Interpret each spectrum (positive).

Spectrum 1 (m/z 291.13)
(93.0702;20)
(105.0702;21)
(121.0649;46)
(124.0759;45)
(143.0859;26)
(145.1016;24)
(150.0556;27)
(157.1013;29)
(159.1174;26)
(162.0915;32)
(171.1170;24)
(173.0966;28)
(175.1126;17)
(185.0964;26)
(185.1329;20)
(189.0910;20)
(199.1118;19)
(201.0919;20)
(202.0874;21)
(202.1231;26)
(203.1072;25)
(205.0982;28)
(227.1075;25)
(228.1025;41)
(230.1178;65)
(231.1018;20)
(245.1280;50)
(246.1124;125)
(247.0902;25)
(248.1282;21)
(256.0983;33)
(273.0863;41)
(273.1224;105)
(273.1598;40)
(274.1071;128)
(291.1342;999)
Low-mass fragments fit 124.0759 C7H10NO+, 121.0649 C8H9O+, 105.0702 C8H9+, 93.0702 C7H9+. Formula: undetermined. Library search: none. Retention time: 194 s.

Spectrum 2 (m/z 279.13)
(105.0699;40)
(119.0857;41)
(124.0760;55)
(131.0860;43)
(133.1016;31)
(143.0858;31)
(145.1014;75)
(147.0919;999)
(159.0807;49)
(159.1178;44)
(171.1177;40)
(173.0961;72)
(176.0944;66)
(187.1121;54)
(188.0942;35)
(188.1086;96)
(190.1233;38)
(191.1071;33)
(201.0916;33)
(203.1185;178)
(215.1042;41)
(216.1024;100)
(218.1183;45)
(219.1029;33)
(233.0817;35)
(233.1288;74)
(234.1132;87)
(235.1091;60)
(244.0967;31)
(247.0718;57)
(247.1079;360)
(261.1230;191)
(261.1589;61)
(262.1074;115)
Low-mass fragments fit 124.0760 C7H10NO+. Formula: undetermined. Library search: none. Retention time: 195 s.

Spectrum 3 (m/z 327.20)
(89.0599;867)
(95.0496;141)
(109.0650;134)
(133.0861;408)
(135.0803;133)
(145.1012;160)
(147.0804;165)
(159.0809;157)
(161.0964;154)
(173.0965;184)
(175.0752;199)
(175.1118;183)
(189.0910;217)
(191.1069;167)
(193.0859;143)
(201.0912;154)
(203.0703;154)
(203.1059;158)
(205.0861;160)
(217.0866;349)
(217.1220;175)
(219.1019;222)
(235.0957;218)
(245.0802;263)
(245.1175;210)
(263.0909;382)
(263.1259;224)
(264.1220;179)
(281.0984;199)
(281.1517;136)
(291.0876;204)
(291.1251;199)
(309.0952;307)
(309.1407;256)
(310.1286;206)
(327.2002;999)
Low-mass fragments fit 135.0803 C9H11O+, 133.0861 C6H13O3+, 109.0650 C7H9O+, 95.0496 C6H7O+, 89.0599 C4H9O2+. Formula: undetermined. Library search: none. Retention time: 195 s.

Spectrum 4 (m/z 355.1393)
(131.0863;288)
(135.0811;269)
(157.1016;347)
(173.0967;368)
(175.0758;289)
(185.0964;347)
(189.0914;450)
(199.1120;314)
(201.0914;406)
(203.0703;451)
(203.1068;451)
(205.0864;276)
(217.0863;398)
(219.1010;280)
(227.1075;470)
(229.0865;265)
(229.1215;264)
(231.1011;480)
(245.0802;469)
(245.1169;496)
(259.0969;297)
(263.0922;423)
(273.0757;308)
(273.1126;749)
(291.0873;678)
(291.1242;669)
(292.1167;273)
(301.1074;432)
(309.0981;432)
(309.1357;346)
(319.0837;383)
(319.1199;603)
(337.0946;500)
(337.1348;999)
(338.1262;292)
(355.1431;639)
Low-mass fragments fit 135.0811 C9H11O+, 131.0863 C10H11+. Formula: undetermined. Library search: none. Retention time: 196 s.

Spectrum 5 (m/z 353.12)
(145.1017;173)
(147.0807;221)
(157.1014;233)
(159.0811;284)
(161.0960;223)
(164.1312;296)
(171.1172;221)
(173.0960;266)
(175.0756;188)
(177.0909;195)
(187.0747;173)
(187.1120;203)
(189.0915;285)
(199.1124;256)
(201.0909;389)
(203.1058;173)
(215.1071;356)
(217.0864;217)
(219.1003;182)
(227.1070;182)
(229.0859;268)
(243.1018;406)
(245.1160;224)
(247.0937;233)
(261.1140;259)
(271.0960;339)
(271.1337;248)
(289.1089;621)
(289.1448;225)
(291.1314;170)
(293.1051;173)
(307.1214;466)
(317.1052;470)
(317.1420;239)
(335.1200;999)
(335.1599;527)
Reads as calcium adduct ion (CaC15H25N2O3S+). Retention time: 196 s.

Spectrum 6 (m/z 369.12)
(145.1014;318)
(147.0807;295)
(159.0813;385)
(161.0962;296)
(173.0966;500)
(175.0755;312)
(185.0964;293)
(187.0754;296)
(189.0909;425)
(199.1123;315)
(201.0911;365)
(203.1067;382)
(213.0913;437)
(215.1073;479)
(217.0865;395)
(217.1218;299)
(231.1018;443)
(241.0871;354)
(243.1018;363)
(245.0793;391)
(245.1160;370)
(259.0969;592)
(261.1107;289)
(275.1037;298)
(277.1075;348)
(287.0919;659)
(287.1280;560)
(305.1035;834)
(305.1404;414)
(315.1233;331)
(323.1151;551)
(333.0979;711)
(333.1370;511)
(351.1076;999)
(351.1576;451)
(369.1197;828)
Formula: undetermined. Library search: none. Retention time: 197 s.

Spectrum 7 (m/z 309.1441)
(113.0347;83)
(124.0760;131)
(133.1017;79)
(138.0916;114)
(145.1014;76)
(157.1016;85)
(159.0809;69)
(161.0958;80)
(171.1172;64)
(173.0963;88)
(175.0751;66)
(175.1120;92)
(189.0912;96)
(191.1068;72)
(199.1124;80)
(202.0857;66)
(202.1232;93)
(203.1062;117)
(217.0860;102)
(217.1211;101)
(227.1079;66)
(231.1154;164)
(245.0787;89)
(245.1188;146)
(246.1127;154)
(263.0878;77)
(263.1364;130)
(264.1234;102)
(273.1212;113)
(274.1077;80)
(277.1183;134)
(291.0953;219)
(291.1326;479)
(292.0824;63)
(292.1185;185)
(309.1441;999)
Low-mass fragments fit 171.1172 C13H15+, 138.0916 C8H12NO+, 133.1017 C10H13+, 124.0760 C7H10NO+, 113.0347 C4H5N2O2+. Formula: undetermined. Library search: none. Retention time: 197 s.

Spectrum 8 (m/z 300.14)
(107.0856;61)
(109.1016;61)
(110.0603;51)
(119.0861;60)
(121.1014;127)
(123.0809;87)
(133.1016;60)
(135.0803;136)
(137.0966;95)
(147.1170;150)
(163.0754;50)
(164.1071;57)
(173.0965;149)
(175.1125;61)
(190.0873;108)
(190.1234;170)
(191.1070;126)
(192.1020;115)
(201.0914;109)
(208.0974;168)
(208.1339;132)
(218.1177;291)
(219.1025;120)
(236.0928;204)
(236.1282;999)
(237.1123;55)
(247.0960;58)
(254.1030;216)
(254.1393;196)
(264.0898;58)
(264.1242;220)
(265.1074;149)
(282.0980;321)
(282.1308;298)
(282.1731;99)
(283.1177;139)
Low-mass fragments fit 147.1170 C11H15+, 137.0966 C9H13O+, 135.0803 C9H11O+, 123.0809 C8H11O+, 121.1014 C9H13+. Formula: undetermined. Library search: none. Retention time: 198 s.

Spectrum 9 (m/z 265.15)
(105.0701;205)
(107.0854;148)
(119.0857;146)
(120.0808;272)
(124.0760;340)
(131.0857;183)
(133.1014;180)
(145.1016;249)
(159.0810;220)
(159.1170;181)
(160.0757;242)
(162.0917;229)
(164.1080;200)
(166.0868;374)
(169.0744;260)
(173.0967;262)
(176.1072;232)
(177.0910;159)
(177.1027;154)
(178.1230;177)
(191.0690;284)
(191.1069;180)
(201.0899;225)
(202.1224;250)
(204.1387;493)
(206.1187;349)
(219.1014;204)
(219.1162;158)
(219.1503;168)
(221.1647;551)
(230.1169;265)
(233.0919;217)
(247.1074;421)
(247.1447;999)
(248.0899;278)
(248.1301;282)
Low-mass fragments fit 120.0808 C8H10N+. Formula: undetermined. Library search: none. Retention time: 201 s.

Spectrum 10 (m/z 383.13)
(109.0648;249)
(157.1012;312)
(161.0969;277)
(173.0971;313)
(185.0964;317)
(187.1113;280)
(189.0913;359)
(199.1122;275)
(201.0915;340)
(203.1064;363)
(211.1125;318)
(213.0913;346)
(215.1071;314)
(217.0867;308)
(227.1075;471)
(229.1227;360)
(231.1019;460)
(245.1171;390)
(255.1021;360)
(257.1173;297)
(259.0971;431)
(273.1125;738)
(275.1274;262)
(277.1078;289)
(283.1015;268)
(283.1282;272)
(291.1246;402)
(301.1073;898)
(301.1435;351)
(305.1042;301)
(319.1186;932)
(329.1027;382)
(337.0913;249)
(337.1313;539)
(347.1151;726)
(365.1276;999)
Reads as calcium adduct ion (CaC18H28O4Cl+). Retention time: 201 s.

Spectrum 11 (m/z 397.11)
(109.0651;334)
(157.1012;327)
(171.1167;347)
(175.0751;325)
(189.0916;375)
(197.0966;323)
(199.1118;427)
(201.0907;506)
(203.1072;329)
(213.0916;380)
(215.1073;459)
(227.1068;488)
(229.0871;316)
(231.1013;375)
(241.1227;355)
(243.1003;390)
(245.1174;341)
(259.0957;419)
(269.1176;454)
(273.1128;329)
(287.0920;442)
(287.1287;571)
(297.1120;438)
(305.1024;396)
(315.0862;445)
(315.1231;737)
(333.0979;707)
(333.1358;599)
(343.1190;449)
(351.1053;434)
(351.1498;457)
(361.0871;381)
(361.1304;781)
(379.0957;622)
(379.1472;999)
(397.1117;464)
Reads as calcium adduct ion (CaC16H25N2O5S+). Retention time: 202 s.

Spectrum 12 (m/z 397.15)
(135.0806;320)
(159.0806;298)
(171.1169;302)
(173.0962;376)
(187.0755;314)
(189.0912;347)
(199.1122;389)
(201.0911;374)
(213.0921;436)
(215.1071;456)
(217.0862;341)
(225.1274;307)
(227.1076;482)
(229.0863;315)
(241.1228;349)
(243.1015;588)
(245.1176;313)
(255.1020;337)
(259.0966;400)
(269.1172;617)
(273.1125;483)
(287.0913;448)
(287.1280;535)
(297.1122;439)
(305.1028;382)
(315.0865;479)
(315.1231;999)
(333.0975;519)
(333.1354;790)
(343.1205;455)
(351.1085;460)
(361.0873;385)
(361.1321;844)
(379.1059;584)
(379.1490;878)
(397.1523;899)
Low-mass fragments fit 171.1169 C13H15+, 135.0806 C9H11O+. Formula: undetermined. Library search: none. Retention time: 202 s.

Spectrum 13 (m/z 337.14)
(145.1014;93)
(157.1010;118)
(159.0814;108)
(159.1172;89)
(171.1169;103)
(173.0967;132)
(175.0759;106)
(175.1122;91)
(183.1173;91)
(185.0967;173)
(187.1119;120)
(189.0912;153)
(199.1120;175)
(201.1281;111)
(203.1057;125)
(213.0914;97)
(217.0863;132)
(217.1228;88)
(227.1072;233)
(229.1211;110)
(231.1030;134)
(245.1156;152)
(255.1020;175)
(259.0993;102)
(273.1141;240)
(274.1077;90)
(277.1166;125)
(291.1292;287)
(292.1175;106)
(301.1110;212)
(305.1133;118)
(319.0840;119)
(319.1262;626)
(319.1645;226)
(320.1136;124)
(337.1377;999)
Low-mass fragments fit 171.1169 C13H15+, 159.1172 C12H15+. Formula: undetermined. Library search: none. Retention time: 202 s.

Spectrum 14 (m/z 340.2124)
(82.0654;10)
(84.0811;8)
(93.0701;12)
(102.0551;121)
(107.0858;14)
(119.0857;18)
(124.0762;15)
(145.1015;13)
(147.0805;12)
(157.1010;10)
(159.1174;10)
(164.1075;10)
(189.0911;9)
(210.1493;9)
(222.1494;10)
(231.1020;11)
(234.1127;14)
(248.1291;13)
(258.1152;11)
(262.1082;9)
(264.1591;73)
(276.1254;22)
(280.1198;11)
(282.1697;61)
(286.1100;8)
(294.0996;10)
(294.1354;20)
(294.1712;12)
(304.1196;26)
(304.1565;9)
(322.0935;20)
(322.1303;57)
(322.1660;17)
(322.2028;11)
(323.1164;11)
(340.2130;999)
Low-mass fragments fit 124.0762 C7H10NO+, 119.0857 C9H11+, 107.0858 C8H11+, 102.0551 C4H8NO2+, 93.0701 C7H9+. Formula: undetermined. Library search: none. Retention time: 203 s.

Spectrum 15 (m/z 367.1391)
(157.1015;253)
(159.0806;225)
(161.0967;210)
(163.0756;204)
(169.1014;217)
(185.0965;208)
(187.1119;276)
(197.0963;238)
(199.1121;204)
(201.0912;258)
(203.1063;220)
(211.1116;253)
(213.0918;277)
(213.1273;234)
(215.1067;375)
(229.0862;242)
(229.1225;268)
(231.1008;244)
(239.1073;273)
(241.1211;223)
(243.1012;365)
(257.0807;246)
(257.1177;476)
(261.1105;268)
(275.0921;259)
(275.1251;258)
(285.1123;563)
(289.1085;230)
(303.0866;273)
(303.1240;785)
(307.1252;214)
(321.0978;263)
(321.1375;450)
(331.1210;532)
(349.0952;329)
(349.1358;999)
Low-mass fragments fit 169.1014 C13H13+. Formula: undetermined. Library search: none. Retention time: 204 s.

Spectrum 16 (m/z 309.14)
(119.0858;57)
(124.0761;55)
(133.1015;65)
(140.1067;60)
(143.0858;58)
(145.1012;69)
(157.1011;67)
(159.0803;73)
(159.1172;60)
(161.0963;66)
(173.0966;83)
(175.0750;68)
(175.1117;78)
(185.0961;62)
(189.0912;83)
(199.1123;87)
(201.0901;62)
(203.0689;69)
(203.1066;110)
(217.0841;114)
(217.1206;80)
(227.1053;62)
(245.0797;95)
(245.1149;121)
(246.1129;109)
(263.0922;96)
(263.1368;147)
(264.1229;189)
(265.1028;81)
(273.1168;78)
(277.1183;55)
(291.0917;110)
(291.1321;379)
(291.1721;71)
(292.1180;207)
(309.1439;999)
Reads as calcium adduct ion (CaC10H27N3O3S+). Retention time: 205 s.

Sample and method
Source given for the study: environmental samples
Acquired on: Q Exactive
Study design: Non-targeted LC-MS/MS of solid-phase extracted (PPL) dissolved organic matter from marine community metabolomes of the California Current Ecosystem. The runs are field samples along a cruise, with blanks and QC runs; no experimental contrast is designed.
Run details: extract: PPL solid-phase extraction, methanol elution; material: seawater dissolved organic matter; method: C18 reverse phase, positive ESI, Q Exactive
Data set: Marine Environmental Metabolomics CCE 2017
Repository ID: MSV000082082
